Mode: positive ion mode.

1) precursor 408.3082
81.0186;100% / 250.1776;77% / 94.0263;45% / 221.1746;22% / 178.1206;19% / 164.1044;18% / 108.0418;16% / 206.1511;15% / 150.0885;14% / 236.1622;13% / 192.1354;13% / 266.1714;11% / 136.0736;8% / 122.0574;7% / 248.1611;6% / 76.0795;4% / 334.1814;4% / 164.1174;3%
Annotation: Tentative formulas, best first: C22H43NNaO4+ 0.09. RT = 7.6 min

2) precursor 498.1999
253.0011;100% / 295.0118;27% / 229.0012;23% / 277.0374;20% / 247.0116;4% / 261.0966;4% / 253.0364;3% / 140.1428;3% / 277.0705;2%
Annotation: Tentative formulas, best first: C23H33ClN3O7+ 0.10. RT = 5.4 min

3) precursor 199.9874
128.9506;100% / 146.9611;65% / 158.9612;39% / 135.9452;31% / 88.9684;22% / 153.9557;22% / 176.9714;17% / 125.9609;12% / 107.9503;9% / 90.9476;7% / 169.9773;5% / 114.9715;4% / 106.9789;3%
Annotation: Likely inorganic or metal-containing ion. Estimated probability 0.80. RT = 14.0 min

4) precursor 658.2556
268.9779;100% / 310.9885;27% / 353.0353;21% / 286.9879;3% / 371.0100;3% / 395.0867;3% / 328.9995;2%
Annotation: Tentative formulas, best first: C27H48NO13S2+ 0.83. RT = 6.6 min

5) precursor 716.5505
89.0596;100% = C4H9O2+ / 133.0857;67% = C6H13O3+ / 177.1119;22% = C8H17O4+ / 503.3049;12% = C22H47O12+ / 87.0441;7% = C4H7O2+ / 175.0961;4% = C8H15O4+ / 221.1375;4% / 131.0702;3% / 107.0698;3% / 283.1744;2%
Annotation: C36H78NO12+; most likely C36H74O12 as [M+NH4]+. No structure assigned. Estimated probability 0.77. RT = 6.5 min.
Ranked candidates for C36H74O12 [M+NH4]+: CCCCCCCCCCCCCCOCCOCCOCCOCCOCCOCCOCCOCCOCCOCCOCCO 46%; other 54%

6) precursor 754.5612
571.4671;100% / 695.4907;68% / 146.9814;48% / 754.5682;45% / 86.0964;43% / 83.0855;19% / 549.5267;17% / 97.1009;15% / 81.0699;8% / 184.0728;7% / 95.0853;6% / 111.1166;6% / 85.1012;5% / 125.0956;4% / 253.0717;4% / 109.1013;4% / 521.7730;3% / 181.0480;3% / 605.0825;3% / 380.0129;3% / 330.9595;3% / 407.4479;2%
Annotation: Fragments with one fitting formula: 111.1166 C8H15+, 97.1009 C7H13+, 95.0853 C7H11+, 86.0964 C5H12N+, 85.1012 C6H13+, 83.0855 C6H11+, 81.0699 C6H9+. RT = 8.7 min

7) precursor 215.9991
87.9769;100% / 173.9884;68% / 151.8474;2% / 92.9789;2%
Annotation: Likely inorganic or metal-containing ion. Estimated probability 0.65. RT = 11.5 min

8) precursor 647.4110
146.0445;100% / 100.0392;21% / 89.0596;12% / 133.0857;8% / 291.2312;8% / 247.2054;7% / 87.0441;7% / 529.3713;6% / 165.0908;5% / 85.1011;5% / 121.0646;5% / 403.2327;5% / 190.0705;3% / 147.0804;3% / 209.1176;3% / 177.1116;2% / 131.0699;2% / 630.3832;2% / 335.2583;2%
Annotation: Fragments with one fitting formula: 146.0445 C5H8NO4+, 133.0857 C6H13O3+, 121.0646 C8H9O+, 100.0392 C4H6NO2+, 89.0596 C4H9O2+, 87.0441 C4H7O2+, 85.1011 C6H13+. RT = 5.4 min

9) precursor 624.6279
624.6280;100% = C40H82NO3+ (precursor) / 340.3572;69% = C22H46NO+ / 311.2941;58% = C20H39O2+ / 102.0913;6% = C5H12NO+ / 88.0756;5% = C4H10NO+ / 358.3689;4% / 333.1747;3% / 158.1485;3% / 101.9004;3% / 336.0435;3% / 441.9736;2% / 126.9591;2%
Annotation: C40H82NO3+; most likely C40H81NO3 as [M+H]+. No structure assigned. Estimated probability 0.94. RT = 10.4 min.
Ranked candidates for C40H81NO3 [M+H]+: 2-[2-hydroxyethyl(octadecyl)amino]ethyl octadecanoate, CCCCCCCCCCCCCCCCCCN(CCO)CCOC(=O)CCCCCCCCCCCCCCCCC 30%; other 70%

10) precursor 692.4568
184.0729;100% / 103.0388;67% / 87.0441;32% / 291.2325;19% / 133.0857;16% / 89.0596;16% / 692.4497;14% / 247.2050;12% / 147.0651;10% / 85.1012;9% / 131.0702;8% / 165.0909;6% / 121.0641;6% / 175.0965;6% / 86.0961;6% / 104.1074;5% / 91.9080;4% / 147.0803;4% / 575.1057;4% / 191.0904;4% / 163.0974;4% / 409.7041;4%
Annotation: Fragments with one fitting formula: 165.0909 C10H13O2+, 147.0651 C6H11O4+, 133.0857 C6H13O3+, 131.0702 C6H11O3+, 103.0388 C4H7O3+, 89.0596 C4H9O2+, 87.0441 C4H7O2+, 86.0961 C5H12N+, 85.1012 C6H13+. RT = 5.5 min

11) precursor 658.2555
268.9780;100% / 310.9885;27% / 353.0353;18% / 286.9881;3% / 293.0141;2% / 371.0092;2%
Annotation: No annotation. RT = 7.0 min

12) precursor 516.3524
103.0389;100% = C4H7O3+ / 87.0441;57% = C4H7O2+ / 131.0702;46% = C6H11O3+ / 121.0647;36% = C8H9O+ / 241.1432;34% = C13H21O4+ / 135.0802;30% = C9H11O+ / 373.1845;26% = C18H29O8+ / 165.0906;26% = C10H13O2+ / 89.0597;24% / 85.1012;17% = C6H13+ / 291.2313;17% = C19H31O2+ / 133.0857;16% / 179.1063;14% = C11H15O2+ / 247.2051;13% = C17H27O+ / 175.0962;11% = C8H15O4+ / 221.1180;11% / 149.0958;11% = C10H13O+ / 209.1162;8% = C12H17O3+ / 147.0650;8% = C6H11O4+ / 235.1173;7% = C10H19O6+ / 191.0907;6% = C8H15O5+ / 161.0943;6%
Annotation: [M+NH4]+ of C27H46O8; a weak lead is CCCCCCCCCc1ccc(OCCOCCOCCOCCOCCOCC(=O)O)cc1 or something close to it. Estimated probability 0.52. RT = 5.6 min.
Ranked candidates for C27H46O8 [M+NH4]+: CCCCCCCCCc1ccc(OCCOCCOCCOCCOCCOCC(=O)O)cc1 42%; CCC(C)CCC(CC)c1ccc(OCCOCCOCCOCCOCCOCC(=O)O)cc1 8%; other 50%

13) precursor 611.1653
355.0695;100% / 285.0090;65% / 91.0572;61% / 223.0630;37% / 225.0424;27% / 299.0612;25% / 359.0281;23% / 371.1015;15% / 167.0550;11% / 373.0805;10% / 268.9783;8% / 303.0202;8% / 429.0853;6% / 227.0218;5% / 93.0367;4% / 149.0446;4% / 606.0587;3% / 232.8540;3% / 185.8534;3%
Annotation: Likely siloxane background ion. Estimated probability 0.95. RT = 8.7 min

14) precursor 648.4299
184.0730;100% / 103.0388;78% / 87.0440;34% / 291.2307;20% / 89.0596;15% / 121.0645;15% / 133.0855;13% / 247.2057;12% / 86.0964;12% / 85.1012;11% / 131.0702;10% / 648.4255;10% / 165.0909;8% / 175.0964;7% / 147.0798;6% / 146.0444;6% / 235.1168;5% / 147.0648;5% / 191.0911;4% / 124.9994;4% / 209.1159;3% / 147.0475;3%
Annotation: Fragments with one fitting formula: 165.0909 C10H13O2+, 147.0798 C10H11O+, 146.0444 C5H8NO4+, 133.0855 C6H13O3+, 131.0702 C6H11O3+, 121.0645 C8H9O+, 103.0388 C4H7O3+, 89.0596 C4H9O2+, 87.0440 C4H7O2+, 86.0964 C5H12N+, 85.1012 C6H13+. RT = 5.5 min

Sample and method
Organism or sample type: Tunicata
MS platform: Q Exactive
Preparation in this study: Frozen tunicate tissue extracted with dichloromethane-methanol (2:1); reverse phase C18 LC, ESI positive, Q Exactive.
Sample metadata: method: C18 reverse phase, ESI positive, Q Exactive; extract: dichloromethane-methanol (2:1); strain: Didemnum sp - Orange; material: tunicate tissue
Study: IIN OSU South African Tunicate samples curated
Repository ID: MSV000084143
